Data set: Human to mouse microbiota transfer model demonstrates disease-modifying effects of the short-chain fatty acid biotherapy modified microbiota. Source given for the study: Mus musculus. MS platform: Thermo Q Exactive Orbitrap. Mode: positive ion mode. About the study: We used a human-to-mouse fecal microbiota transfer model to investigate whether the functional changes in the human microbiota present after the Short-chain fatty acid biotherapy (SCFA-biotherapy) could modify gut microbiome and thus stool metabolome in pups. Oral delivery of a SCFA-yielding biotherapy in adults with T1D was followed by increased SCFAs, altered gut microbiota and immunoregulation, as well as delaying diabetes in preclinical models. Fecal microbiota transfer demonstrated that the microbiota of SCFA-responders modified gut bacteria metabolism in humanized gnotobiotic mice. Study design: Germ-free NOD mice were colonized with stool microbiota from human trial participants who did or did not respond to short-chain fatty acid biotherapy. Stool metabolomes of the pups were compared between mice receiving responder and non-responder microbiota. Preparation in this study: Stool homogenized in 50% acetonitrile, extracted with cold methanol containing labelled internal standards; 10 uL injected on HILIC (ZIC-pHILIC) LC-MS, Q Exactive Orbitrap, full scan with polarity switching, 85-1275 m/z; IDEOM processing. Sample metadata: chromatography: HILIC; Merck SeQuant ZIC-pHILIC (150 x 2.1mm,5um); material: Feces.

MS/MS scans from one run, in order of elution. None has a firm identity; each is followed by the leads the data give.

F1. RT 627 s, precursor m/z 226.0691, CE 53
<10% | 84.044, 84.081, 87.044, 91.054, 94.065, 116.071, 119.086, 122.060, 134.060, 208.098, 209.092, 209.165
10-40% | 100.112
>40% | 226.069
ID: Ion formula C8H13NNaO5+; adduct and structure open. Another ion of the same compound would help confirm this.

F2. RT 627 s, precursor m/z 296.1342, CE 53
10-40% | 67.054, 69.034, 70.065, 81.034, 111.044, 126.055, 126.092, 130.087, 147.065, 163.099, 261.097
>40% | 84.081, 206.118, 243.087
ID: By mass alone: 147.065 C6H11O4+, 130.087 C6H12NO2+, 126.092 C7H12NO+, 84.081 C5H10N+, 81.034 C5H5O+, 70.065 C4H8N+, 69.034 C4H5O+, 67.054 C5H7+. Commonly read as 84.081 (lysine or pipecolate immonium), 70.065 (proline immonium), though other structures fit. The spectrum may be mixed.

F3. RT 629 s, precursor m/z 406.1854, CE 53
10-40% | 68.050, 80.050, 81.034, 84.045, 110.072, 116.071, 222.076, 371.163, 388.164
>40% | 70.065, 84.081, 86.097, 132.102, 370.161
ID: By mass alone: 132.102 C6H14NO2+, 116.071 C5H10NO2+, 110.072 C5H8N3+, 86.097 C5H12N+, 84.081 C5H10N+, 84.045 C4H6NO+, 81.034 C5H5O+, 80.050 C5H6N+, 70.065 C4H8N+, 68.050 C4H6N+. Commonly read as 110.072 (histidine immonium), 86.097 (leucine or isoleucine immonium), 84.081 (lysine or pipecolate immonium), though other structures fit. The spectrum may be mixed.

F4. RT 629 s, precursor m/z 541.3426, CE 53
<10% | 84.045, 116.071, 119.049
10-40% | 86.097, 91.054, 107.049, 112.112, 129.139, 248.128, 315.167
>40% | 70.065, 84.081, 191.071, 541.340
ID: Ranked ion formulas (unconfirmed): C27H49N4O5S+ (score 0.59, explains 97%); C35H45N2O3+ (score 0.14, explains 88%). Assuming C27H49N4O5S+: fragments: 315.167 C13H23N4O5+, 248.128 C14H18NO3+, 191.071 C11H11O3+, 129.139 C7H17N2+, 119.049 C8H7O+, 116.071 C5H10NO2+, 112.112 C7H14N+, 107.049 C7H7O+, 91.054 C7H7+, 86.097 C5H12N+, 84.081 C5H10N+, 84.045 C4H6NO+, 70.065 C4H8N+.

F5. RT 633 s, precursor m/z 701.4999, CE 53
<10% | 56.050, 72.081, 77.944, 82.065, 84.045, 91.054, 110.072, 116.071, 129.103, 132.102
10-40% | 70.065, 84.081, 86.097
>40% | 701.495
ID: By mass alone: 132.102 C6H14NO2+, 129.103 C6H13N2O+, 116.071 C5H10NO2+, 110.072 C5H8N3+, 91.054 C7H7+, 86.097 C5H12N+, 84.081 C5H10N+, 84.045 C4H6NO+, 82.065 C5H8N+, 72.081 C4H10N+, 70.065 C4H8N+, 56.050 C3H6N+. Commonly read as 86.097 (leucine or isoleucine immonium), 84.081 (lysine or pipecolate immonium), 84.045 (glutamate or glutamine fragment), though other structures fit.

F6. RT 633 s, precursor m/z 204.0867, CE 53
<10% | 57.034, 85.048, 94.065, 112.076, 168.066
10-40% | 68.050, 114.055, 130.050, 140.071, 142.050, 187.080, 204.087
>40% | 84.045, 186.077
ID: [M+H]+ of C8H13NO5; best candidate, uncertain: 1-(2,3-dihydroxypropyl)-5-oxopyrrolidine-2-carboxylic acid, O=C(O)C1CCC(=O)N1CC(O)CO. Likely class: Carboxylic acids and derivatives. Confidence 0.51.
Structure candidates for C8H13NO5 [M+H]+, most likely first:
- 1-(2,3-dihydroxypropyl)-5-oxopyrrolidine-2-carboxylic acid, O=C(O)C1CCC(=O)N1CC(O)CO 0.51
- 3-hydroxy-2-(4-hydroxy-2-oxopyrrolidin-1-yl)butanoic acid, CC(O)C(C(=O)O)N1CC(O)CC1=O 0.04
- O=C(O)CN1C(=O)CCC1C(O)CO (in silico) 0.03
- none of these 0.42
Assigned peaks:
- 204.087 C8H14NO5+ (precursor)
- 186.077 C8H12NO4+
- 168.066 C8H10NO3+
- 142.050 C6H8NO3+
- 140.071 C7H10NO2+
- 130.050 C5H8NO3+
- 114.055 C5H8NO2+
- 112.076 C6H10NO+
- 94.065 C6H8N+
- 84.045 C4H6NO+
- 68.050 C4H6N+

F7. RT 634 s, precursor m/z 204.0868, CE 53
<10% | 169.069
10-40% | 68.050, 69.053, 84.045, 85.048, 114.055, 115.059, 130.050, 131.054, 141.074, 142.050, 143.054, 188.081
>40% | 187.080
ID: Ion formula probably C8H14NO5+. Much of the strong signal is not assigned to this ion.

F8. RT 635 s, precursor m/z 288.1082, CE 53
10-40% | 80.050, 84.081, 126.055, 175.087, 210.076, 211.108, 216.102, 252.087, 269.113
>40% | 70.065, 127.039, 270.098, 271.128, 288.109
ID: Ion formula probably C12H18NO7+. The call may need more than this one scan. Confidence 0.63.
Assigned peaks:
- 288.109 C12H18NO7+ (precursor)
- 270.098 C12H16NO6+
- 252.087 C12H14NO5+
- 210.076 C10H12NO4+
- 127.039 C6H7O3+

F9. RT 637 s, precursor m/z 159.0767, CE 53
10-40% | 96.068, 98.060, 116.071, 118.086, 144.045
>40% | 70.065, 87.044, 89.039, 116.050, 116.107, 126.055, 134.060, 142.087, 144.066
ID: Ion formula probably C6H11N2O3+. Much of the strong signal is not assigned to this ion.

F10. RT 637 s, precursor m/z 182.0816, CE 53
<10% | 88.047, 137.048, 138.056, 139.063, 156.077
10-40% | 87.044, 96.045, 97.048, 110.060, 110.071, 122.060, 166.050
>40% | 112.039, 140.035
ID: Likely formula C9H11NO3 ([M+H]+, ion C9H12NO3+). Confidence 0.84.
Assigned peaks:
- 166.050 C8H8NO3+
- 140.035 C6H6NO3+
- 138.056 C7H8NO2+
- 122.060 C7H8NO+
- 112.039 C5H6NO2+
- 110.060 C6H8NO+
- 96.045 C5H6NO+
- 87.044 C4H7O2+

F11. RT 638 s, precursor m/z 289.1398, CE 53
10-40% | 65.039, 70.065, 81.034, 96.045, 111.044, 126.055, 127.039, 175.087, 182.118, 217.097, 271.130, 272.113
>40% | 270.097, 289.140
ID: Ion formula probably C12H21N2O6+. Confidence 0.81.
Assigned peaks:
- 289.140 C12H21N2O6+ (precursor)
- 272.113 C12H18NO6+
- 271.130 C12H19N2O5+
- 217.097 C12H13N2O2+
- 182.118 C10H16NO2+
- 175.087 C10H11N2O+
- 127.039 C6H7O3+
- 126.055 C6H8NO2+
- 111.044 C6H7O2+
- 96.045 C5H6NO+
- 81.034 C5H5O+
- 70.065 C4H8N+
- 65.039 C5H5+

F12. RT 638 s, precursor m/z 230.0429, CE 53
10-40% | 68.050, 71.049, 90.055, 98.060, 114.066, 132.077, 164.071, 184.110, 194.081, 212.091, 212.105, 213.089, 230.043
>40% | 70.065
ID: Ion formula C10H9NNaO4+; adduct and structure open. Another ion of the same compound would help confirm this. The spectrum may be mixed.

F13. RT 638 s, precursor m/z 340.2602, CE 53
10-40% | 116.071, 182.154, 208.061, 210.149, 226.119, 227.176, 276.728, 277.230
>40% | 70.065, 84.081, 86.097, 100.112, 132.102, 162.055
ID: Ranked ion formulas (unconfirmed): C18H34N3O3+ (score 0.52, explains 76%). The first would be C18H33N3O3 as [M+H]+. Assuming C18H34N3O3+: main product ions: 227.176 C12H23N2O2+, 226.119 C10H16N3O3+, 210.149 C12H20NO2+, 182.154 C11H20NO+, 162.055 C9H8NO2+, 132.102 C6H14NO2+, 116.071 C5H10NO2+, 100.112 C6H14N+, 86.097 C5H12N+, 84.081 C5H10N+, 70.065 C4H8N+. The spectrum may be mixed.

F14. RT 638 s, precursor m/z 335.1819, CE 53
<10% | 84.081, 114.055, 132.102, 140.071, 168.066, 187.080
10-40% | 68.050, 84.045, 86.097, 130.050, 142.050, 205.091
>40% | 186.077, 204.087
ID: Ranked ion formulas (unconfirmed): C14H27N2O7+ (score 0.73, explains 88%). The first would be C14H26N2O7 as [M+H]+. Assuming C14H27N2O7+: main product ions: 204.087 C8H14NO5+, 186.077 C8H12NO4+, 142.050 C6H8NO3+, 140.071 C7H10NO2+, 132.102 C6H14NO2+, 130.050 C5H8NO3+, 114.055 C5H8NO2+, 86.097 C5H12N+, 84.081 C5H10N+, 84.045 C4H6NO+, 68.050 C4H6N+.

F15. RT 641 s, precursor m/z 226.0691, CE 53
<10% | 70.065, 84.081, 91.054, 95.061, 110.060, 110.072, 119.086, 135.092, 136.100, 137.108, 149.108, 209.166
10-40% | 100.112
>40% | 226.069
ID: Ion formula C8H13NNaO5+; adduct and structure open. Another ion of the same compound would help confirm this.
